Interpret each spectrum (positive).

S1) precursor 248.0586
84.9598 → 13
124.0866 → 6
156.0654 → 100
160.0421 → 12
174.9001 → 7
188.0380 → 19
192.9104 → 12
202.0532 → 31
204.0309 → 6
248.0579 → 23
Precursor loses CH2O2 to 202.0532, C2H4O2 to 188.0380. Formula candidates: C9H14NO5S+ (52% of fragment height). Top candidate: [M+H]+ of C9H13NO5S. Assuming C9H14NO5S+: main product ions: 202.0532 C8H12NO3S+, 188.0380 C7H10NO3S+, 160.0421 C6H10NO2S+, 156.0654 C7H10NO3+. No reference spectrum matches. Elutes at 152 s.

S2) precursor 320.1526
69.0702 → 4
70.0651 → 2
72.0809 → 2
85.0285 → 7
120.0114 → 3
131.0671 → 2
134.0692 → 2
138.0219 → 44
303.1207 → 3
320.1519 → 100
By mass alone: 85.0285 C4H5O2+, 72.0809 C4H10N+, 70.0651 C4H8N+, 69.0702 C5H9+. Formula candidates: C14H26NO5S+ (69% of fragment height). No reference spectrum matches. Elutes at 159 s.

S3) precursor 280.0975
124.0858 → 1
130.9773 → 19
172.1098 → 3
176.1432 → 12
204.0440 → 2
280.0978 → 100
Tentatively CN(CCCc1ccccc1)CCS(=O)(=O)O (C12H19NO3S, [M+Na]+). Confidence 0.57. Elutes at 143 s.
Fragment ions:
  130.9773 C2H4NaO3S+
  172.1098 C10H15NNa+
  176.1432 C12H18N+
  280.0978 C12H19NNaO3S+ (precursor)
Candidates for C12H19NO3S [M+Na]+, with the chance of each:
  CN(CCCc1ccccc1)CCS(=O)(=O)O: 0.57
  other: 0.43

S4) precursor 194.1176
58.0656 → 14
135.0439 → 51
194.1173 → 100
Tentatively (4-carboxyphenyl)methyl-trimethylazanium, C[N+](C)(C)Cc1ccc(C(=O)O)cc1 (C11H16NO2, [M]+). Confidence 0.58. Elutes at 160 s.
Fragment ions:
  58.0656 C3H8N+
  135.0439 C8H7O2+
  194.1173 C11H16NO2+ (precursor)
Candidates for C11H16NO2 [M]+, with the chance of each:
  (4-carboxyphenyl)methyl-trimethylazanium, C[N+](C)(C)Cc1ccc(C(=O)O)cc1: 0.58
  (3-carboxyphenyl)methyl-trimethylazanium, C[N+](C)(C)Cc1cccc(C(=O)O)c1: 0.06
  other: 0.36

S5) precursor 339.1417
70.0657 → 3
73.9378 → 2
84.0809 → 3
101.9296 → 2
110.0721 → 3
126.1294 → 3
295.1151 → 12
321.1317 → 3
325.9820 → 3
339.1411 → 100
Precursor loses H2O to 321.1317. By mass alone: 84.0809 C5H10N+, 70.0657 C4H8N+. Commonly read as 84.0809 (lysine or pipecolate immonium), 70.0657 (proline immonium), though other structures fit. No formula scored well. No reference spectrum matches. Elutes at 143 s.

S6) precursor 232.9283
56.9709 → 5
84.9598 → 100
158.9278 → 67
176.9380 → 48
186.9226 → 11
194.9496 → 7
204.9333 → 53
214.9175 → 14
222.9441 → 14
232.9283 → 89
Likely inorganic or metal-containing ion. Confidence 0.80. Elutes at 146 s.

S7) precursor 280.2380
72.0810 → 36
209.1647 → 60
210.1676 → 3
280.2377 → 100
Tentative composition C16H30N3O+. Confidence 0.58. Elutes at 155 s.
Fragment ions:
  72.0810 C4H10N+
  209.1647 C12H21N2O+
  280.2377 C16H30N3O+ (precursor)

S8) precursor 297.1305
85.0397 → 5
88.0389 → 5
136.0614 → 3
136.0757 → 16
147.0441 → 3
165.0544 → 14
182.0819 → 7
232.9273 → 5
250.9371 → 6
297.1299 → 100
Likely inorganic or metal-containing ion. A better scan would help confirm this. Confidence 0.78. Elutes at 157 s.

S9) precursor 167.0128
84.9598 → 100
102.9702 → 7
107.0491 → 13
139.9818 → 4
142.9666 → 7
Reads as calcium adduct ion (CaC5H7N2O2+). Confidence 0.86. Elutes at 145 s.

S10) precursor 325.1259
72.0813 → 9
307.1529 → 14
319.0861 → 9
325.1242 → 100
Tentative composition C14H22NaO7+. This ion alone may not settle the call. Elutes at 158 s.

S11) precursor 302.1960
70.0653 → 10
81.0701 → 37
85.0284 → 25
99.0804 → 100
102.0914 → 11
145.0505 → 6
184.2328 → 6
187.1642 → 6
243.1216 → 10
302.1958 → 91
C15H28NO5+; most likely C15H27NO5 as [M+H]+. No structure assigned. Confidence 0.71. Elutes at 149 s.
Fragment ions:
  70.0653 C4H8N+
  81.0701 C6H9+
  85.0284 C4H5O2+
  99.0804 C6H11O+
  102.0914 C5H12NO+
  243.1216 C12H19O5+
  302.1958 C15H28NO5+ (precursor)

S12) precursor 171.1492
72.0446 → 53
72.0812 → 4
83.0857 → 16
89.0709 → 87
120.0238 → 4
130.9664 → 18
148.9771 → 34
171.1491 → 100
Tentatively 3-Cyclohexyl-1,1-dimethylurea, CN(C)C(=O)NC1CCCCC1 (C9H18N2O, [M+H]+). Confidence 0.58. Elutes at 148 s.
Fragment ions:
  72.0446 C3H6NO+
  72.0812 C4H10N+
  83.0857 C6H11+
  89.0709 C3H9N2O+
  171.1491 C9H19N2O+ (precursor)
Candidates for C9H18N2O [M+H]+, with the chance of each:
  3-Cyclohexyl-1,1-dimethylurea, CN(C)C(=O)NC1CCCCC1: 0.58
  other: 0.42

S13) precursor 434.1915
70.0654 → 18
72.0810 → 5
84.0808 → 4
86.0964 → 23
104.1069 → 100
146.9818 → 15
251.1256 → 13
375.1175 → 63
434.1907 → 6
A weak lead: LPC 9:1;O, C17H34NO8P, [M+Na]+. Confidence 0.51. Elutes at 159 s.
Fragment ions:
  70.0654 C4H8N+
  72.0810 C4H10N+
  84.0808 C5H10N+
  86.0964 C5H12N+
  104.1069 C5H14NO+
  146.9818 C2H5NaO4P+
  251.1256 C12H20NaO4+
  375.1175 C14H25NaO8P+
  434.1907 C17H34NNaO8P+ (precursor)

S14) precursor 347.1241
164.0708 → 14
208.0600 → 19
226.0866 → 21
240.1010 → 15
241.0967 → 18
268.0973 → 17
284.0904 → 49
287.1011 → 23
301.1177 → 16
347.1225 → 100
Tentative composition C17H19N2O6+. Confidence 0.84. Elutes at 151 s.
Fragment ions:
  164.0708 C9H10NO2+
  208.0600 C10H10NO4+
  226.0866 C14H12NO2+
  240.1010 C15H14NO2+
  241.0967 C14H13N2O2+
  268.0973 C16H14NO3+
  284.0904 C16H14NO4+
  301.1177 C16H17N2O4+
  347.1225 C17H19N2O6+ (precursor)

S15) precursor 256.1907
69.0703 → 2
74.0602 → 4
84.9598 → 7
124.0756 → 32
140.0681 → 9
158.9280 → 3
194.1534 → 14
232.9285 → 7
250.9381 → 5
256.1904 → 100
Formula candidates: C14H26NO3+ (55% of fragment height). Top candidate: [M+H]+ of C14H25NO3. Assuming C14H26NO3+: peaks explained: 194.1534 C12H20NO+, 124.0756 C7H10NO+, 74.0602 C3H8NO+, 69.0703 C5H9+. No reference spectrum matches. Elutes at 142 s.

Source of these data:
Species: Mus musculus
MS platform: Q Exactive
Preparation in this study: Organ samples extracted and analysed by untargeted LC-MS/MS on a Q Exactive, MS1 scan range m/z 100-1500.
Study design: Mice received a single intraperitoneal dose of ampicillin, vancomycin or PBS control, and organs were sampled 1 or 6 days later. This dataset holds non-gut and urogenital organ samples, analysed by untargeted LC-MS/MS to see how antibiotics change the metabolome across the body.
Sex: female
Material: thymus
Data set: ABX 3D Mouse Plates 22-28
Repository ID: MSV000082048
